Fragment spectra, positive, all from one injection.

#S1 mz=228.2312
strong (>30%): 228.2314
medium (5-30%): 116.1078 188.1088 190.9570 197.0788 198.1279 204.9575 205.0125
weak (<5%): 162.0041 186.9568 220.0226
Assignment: Tentative composition C14H30NO+. A better scan would help confirm this. It comes off at 313 s.

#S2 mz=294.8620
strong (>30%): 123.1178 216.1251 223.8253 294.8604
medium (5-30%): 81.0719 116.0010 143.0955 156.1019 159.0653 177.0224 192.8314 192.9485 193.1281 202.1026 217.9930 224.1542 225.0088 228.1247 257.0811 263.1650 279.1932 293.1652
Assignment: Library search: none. No confident formula. It comes off at 123 s.

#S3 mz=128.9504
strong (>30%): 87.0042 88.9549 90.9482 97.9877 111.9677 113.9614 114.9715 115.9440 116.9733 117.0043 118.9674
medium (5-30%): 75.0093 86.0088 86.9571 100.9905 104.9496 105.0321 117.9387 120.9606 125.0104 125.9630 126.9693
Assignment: Tentative composition C2H3Cl2O2+. Some main peaks are unassigned, so the spectrum may be mixed. It comes off at 898 s.

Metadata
MS platform: maXis
Run type: pooled QC
Data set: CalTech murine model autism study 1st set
